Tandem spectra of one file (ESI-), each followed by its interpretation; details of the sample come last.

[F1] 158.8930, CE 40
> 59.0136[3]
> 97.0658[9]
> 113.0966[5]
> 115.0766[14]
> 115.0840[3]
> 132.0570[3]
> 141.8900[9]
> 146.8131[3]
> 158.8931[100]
No annotation. The spectrum may be mixed. tR 23.2 min.

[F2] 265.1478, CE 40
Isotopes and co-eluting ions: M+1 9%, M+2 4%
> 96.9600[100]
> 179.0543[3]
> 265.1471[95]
[M-H]- of C12H26O4S; a weak lead is Dodecyl sulfate, CCCCCCCCCCCCOS(=O)(=O)O or something close to it. Class: Organic sulfuric acids and derivatives. tR 23.2 min.
Annotated peaks: 96.9600 = HO4S-; 265.1471 = C12H25O4S- precursor
Ranked candidates for C12H26O4S [M-H]-: Dodecyl sulfate, CCCCCCCCCCCCOS(=O)(=O)O: 0.52; dodecan-5-yl hydrogen sulfate, CCCCCCCC(CCCC)OS(=O)(=O)O: 0.03; not listed: 0.45

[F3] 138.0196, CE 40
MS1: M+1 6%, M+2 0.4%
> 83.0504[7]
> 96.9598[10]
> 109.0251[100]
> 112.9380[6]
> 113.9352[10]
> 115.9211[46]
C6H4NO3-; most likely C6H5NO3 as [M-H]-. No structure assigned. Some main peaks are unassigned, so the spectrum may be mixed. tR 23.2 min.

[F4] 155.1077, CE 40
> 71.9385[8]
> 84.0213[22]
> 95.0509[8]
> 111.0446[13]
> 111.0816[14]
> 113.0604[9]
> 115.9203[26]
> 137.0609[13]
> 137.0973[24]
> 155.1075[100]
C9H15O2-; most likely C9H16O2 as [M-H]-. No structure assigned. Class: Fatty Acyls. The spectrum may be mixed. tR 23.1 min.
Annotated peaks: 95.0509 = C6H7O-; 111.0446 = C6H7O2-; 111.0816 = C7H11O-; 113.0604 = C6H9O2-; 137.0973 = C9H13O-; 155.1075 = C9H15O2- precursor
Ranked candidates for C9H16O2 [M-H]-: 4-Hydroxynonenal, CCCCCC(O)C=CC=O: 0.35; not listed: 0.65

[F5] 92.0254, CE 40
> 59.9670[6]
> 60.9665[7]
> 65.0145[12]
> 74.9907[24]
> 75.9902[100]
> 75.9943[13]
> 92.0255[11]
Tentative composition C4H2N3-. May be an in-source fragment. Some main peaks are unassigned, so the spectrum may be mixed. The spectrum may be mixed. tR 23.1 min.

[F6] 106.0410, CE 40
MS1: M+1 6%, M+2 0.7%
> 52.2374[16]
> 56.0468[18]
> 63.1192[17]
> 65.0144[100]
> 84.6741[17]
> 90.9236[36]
C5H4N3-; most likely C5H5N3 as [M-H]-. No structure assigned. Some main peaks are unassigned, so the spectrum may be mixed. tR 23.1 min.

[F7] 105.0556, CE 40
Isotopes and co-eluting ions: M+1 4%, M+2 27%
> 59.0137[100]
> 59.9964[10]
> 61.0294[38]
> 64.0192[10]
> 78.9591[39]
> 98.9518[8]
Mass differences fit C2H6O to 59.0137. tR 23.1 min.

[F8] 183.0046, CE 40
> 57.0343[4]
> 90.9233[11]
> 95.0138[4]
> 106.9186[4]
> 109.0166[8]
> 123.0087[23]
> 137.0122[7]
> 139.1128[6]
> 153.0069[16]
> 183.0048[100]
Tentative composition C6H3N2O5-. This spectrum alone may not be enough to confirm it. The spectrum may be mixed. tR 23.2 min.

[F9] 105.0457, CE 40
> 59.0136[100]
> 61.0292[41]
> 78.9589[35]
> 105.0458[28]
Tentative composition C6H5N2-. Another ion of the same compound would help confirm this. Some main peaks are unassigned, so the spectrum may be mixed. The spectrum may be mixed. tR 23.1 min.

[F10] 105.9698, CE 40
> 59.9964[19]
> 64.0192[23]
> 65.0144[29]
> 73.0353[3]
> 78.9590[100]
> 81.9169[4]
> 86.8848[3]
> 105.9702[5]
Mass differences fit HCN to 78.9590. The spectrum may be mixed. tR 23.1 min.

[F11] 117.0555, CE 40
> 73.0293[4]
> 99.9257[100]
Tentative composition C5H9O3-. Another ion of the same compound would help confirm this. The spectrum may be mixed. tR 23.2 min.

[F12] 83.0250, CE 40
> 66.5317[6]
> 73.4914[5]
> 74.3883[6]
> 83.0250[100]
Ion formula C3H3N2O-; adduct and structure open. A better scan would help confirm this. tR 23.2 min.

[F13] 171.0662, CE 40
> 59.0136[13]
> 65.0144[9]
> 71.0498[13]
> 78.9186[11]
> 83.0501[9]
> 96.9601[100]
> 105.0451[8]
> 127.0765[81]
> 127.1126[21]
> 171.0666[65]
Ion formula C8H11O4-; adduct and structure open. The spectrum may be mixed. tR 23.1 min.

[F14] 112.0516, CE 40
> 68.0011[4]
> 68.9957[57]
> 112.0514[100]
Tentative composition C4H6N3O-. tR 23.1 min.

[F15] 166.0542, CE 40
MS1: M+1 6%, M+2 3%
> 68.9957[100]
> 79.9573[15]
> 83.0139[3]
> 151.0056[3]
Tentative composition C5H12NO3S-. A better scan would help confirm this. Some main peaks are unassigned, so the spectrum may be mixed. tR 23.2 min.

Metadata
Instrument: Thermo Q Exactive HF-X Orbitrap
Sample: run type: pooled QC; method: data-dependent MS/MS, negative mode; material: Brain; chromatography: HILIC; SeQuant ZIC- pHILIC (150 x 2.1mm,5um)
Dataset: Balancing brain metabolic states during sickness and recovery sleep
Repository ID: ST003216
